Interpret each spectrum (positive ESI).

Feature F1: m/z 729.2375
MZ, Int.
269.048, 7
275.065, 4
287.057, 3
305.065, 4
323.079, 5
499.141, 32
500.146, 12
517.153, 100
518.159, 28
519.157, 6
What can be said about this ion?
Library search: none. Ranked ion formulas (unconfirmed): C34H42NaO16+ 0.12. Eluted at 3.7 min.

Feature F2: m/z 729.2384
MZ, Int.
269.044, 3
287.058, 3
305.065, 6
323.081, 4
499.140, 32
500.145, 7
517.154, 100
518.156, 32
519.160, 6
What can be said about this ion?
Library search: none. Ranked ion formulas (unconfirmed): C36H41O16+ 0.23. Eluted at 3.7 min.

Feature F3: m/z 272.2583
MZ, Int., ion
80.949, 8, 
105.051, 8, 
145.101, 5, 
161.020, 10, 
185.104, 7, 
202.890, 8, 
212.226, 9, 
213.161, 8, 
230.993, 7, 
250.095, 7, 
254.246, 100, C16H32NO+ (loss of H2O)
255.252, 33, 
267.088, 9, 
272.261, 43, C16H34NO2+ (precursor)
Best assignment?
Best ion formula, uncertain: C16H34NO2+. Confidence 0.88. Eluted at 3.8 min.
Ranked candidates for C16H33NO2 [M+H]+: 3-dehydrohexadecasphinganine, CCCCCCCCCCCCCC(=O)C(N)CO 11%; something else 89%

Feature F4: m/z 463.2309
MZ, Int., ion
80.946, 7, 
83.021, 9, 
141.014, 61, 
142.020, 15, 
149.053, 8, 
191.105, 48, C12H15O2+
205.121, 49, C13H17O2+
206.124, 20, 
217.116, 8, 
231.030, 6, C12H7O5+
233.125, 8, 
245.153, 9, C16H21O2+
273.181, 7, 
285.170, 14, C15H25O5+ (loss of C10H10O3)
287.136, 9, 
287.198, 100, C19H27O2+ (loss of C6H8O6)
288.196, 7, 
289.219, 11, C19H29O2+ (loss of C6H6O6)
297.155, 6, C12H25O8+ (loss of C13H10)
320.395, 7, 
320.892, 8, 
332.132, 11, 
345.309, 7, 
357.124, 9, 
358.874, 7, 
362.799, 9, 
366.211, 7, 
367.145, 20, 
372.227, 7, 
394.824, 7, 
413.123, 10, 
423.055, 6, 
428.207, 7, 
444.308, 8, 
446.223, 8, 
463.232, 54, C25H35O8+ (precursor)
What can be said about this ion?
Best ion formula, uncertain: C25H35O8+. This scan alone may not settle the call. Confidence 0.77. Eluted at 3.8 min.

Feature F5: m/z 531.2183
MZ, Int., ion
98.984, 3, 
134.962, 3, 
163.186, 2, 
250.901, 3, 
309.177, 8, 
310.187, 2, 
355.150, 4, 
355.187, 24, C20H28NaO4+ (loss of C6H8O6)
356.187, 11, 
412.230, 4, 
455.262, 2, 
469.794, 3, 
485.223, 2, 
486.208, 3, 
491.078, 3, 
498.961, 2, 
503.027, 2, 
504.980, 2, 
509.085, 4, 
527.047, 2, 
529.071, 4, 
531.216, 100, C26H36NaO10+ (precursor)
Best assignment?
Composition C26H36NaO10+; not identified further. This scan alone may not settle the call. Confidence 0.95. Eluted at 3.8 min.

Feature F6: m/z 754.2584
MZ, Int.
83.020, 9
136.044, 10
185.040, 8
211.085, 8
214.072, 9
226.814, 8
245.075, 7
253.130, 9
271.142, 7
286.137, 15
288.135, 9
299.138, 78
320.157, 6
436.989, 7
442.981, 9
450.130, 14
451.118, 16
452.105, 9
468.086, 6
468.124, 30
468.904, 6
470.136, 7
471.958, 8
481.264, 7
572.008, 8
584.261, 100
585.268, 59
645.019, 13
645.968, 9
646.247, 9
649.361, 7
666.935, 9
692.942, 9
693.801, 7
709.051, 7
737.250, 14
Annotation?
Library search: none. Ranked ion formulas (unconfirmed): C34H44NO18+ 0.19. Eluted at 3.9 min.

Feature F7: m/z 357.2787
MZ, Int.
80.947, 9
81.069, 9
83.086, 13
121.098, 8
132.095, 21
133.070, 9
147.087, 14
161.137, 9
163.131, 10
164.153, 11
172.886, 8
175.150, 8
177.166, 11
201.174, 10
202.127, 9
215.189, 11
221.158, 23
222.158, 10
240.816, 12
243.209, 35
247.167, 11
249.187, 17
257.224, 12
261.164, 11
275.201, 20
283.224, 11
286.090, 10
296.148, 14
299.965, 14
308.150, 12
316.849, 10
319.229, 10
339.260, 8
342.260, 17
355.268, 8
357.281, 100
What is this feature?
Composition C24H37O2+; not identified further. This scan alone may not settle the call. Eluted at 4.2 min.

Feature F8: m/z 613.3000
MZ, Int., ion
224.095, 9, 
249.100, 9, 
282.910, 8, 
301.149, 9, 
311.134, 36, 
312.134, 12, 
313.111, 10, 
313.153, 100, 
314.166, 42, 
325.269, 9, 
327.179, 11, 
350.873, 9, 
356.862, 10, 
362.881, 14, 
363.768, 6, 
389.051, 7, C17H10N4NaO6+
414.815, 10, 
425.147, 6, 
429.175, 6, 
433.904, 9, 
452.829, 8, 
478.197, 10, 
495.730, 8, 
511.847, 10, 
516.084, 6, 
532.825, 6, 
536.625, 7, 
548.249, 10, 
549.148, 10, 
570.957, 10, 
577.378, 6, 
579.276, 8, 
592.299, 8, 
611.285, 35, 
611.361, 5, 
613.307, 22, 
Which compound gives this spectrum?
Best ion formula, uncertain: C33H42N4NaO6+. Confidence 0.54. Eluted at 4.5 min.

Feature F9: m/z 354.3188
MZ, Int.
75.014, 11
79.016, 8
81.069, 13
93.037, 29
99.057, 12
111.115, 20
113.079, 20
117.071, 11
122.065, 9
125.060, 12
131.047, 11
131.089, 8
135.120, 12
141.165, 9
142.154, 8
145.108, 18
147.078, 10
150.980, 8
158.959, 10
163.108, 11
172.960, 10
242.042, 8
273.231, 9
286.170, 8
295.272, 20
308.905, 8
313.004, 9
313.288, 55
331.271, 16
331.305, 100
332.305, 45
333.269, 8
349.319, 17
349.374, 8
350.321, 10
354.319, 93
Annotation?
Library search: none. No confident formula. Small ions: 141.165 C10H21+, 111.115 C8H15+, 99.057 C4H7N2O+. Eluted at 5.0 min.

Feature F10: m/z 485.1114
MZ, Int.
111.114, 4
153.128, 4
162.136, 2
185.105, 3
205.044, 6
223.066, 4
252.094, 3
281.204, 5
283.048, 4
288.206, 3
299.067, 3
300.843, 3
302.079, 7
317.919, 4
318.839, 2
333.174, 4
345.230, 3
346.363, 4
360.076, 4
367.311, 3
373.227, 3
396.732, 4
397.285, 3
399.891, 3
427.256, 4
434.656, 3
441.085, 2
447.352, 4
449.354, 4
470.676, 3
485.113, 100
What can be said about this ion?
Best ion formula, uncertain: C23H21F3N2NaO3S+. This ion alone may not settle the call. Eluted at 5.1 min.

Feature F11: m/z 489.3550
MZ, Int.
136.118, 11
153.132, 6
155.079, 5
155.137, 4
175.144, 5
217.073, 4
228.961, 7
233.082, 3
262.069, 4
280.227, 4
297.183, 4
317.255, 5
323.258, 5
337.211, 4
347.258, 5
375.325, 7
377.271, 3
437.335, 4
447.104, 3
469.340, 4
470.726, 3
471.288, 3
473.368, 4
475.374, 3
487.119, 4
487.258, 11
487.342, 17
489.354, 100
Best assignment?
Best ion formula, uncertain: C30H49O5+. This scan alone may not settle the call. Eluted at 5.1 min.

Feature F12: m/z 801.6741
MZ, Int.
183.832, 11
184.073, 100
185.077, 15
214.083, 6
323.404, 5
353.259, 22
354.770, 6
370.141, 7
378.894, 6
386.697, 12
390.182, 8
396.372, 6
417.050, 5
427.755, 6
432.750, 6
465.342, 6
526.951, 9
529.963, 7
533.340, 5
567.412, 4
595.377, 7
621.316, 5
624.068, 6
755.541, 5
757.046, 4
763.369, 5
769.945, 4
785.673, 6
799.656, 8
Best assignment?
A weak lead: SM 41:2;O2, C46H91N2O6P, [M+H]+. The selected precursor is its M+2 isotope peak. Confidence 0.55. Eluted at 5.2 min.

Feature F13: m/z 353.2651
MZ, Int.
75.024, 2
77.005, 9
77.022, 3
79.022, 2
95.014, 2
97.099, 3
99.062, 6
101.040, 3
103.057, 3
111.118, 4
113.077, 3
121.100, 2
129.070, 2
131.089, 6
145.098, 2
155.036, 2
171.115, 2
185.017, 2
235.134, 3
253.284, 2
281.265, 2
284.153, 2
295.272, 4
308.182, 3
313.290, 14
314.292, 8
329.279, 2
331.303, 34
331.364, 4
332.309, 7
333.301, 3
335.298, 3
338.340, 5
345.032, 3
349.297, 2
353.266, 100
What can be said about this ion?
Composition C19H38NaO4+; not identified further. This ion alone may not settle the call. Eluted at 5.2 min.

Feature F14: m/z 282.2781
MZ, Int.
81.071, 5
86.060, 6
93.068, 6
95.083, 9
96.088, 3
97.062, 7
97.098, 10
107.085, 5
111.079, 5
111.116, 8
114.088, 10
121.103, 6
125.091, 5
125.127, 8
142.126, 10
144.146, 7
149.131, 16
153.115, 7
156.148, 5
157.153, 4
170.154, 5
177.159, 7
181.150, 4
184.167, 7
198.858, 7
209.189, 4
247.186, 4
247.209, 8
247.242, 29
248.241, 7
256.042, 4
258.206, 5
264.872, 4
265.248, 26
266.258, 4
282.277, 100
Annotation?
Likely the lipid FA 18:1 amide (C18H35NO, [M+H]+). Eluted at 5.2 min.

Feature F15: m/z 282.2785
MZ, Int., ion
81.070, 4, C6H9+
82.073, 2, 
83.085, 7, C6H11+ (loss of C12H25NO)
95.086, 4, C7H11+ (loss of C11H25NO)
97.064, 3, C6H9O+ (loss of C12H27N)
97.099, 20, C7H13+ (loss of C11H23NO)
98.099, 2, 
99.118, 3, C7H15+ (loss of C11H21NO)
100.076, 6, C5H10NO+ (loss of C13H26)
109.100, 3, C8H13+ (loss of C10H23NO)
111.083, 6, 
111.116, 7, C8H15+ (loss of C10H21NO)
114.093, 7, C6H12NO+ (loss of C12H24)
121.105, 5, 
123.116, 7, C9H15+ (loss of C9H21NO)
125.095, 5, C8H13O+ (loss of C10H23N)
128.105, 6, 
129.126, 2, C8H17O+ (loss of C10H19N)
135.115, 4, C10H15+ (loss of C8H21NO)
137.134, 3, 
139.110, 2, C9H15O+ (loss of C9H21N)
142.121, 7, C8H16NO+ (loss of C10H20)
143.140, 4, 
149.130, 5, 
163.147, 5, 
170.152, 6, C10H20NO+ (loss of C8H16)
170.172, 2, 
177.171, 2, 
181.159, 2, C12H21O+ (loss of C6H15N)
191.178, 3, 
198.188, 4, 
212.200, 4, C13H26NO+ (loss of C5H10)
247.242, 18, C18H31+ (loss of H2O + NH3)
265.251, 28, C18H33O+ (loss of NH3)
266.258, 5, 
282.278, 100, C18H36NO+ (precursor)
What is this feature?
A weak lead: FA 18:1 amide, C18H35NO, [M+H]+. Confidence 0.60. Eluted at 5.2 min.

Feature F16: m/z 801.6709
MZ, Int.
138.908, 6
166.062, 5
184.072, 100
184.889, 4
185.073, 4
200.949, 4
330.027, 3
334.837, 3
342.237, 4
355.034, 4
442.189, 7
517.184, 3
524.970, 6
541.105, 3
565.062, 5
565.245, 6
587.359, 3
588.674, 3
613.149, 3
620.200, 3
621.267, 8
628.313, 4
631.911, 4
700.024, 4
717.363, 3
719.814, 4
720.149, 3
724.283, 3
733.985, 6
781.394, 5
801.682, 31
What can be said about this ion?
A weak lead: SM 41:2;O2, C46H91N2O6P, [M+H]+. The selected precursor is its M+2 isotope peak. Confidence 0.51. Eluted at 5.3 min.

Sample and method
Species: Homo sapiens
Acquired on: maXis
Study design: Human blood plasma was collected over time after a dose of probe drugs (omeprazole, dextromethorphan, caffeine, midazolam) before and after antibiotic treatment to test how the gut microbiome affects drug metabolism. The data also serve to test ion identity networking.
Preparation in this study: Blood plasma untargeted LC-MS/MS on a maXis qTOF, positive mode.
This injection: method: LC-MS/MS positive mode maXis; treatment: probe drugs (omeprazole, dextromethorphan, caffeine, midazolam); material: blood plasma; clinical group: after antibiotics; time: 030 min after dosing
Project: INN - Drug Metabolism Blood
Keywords: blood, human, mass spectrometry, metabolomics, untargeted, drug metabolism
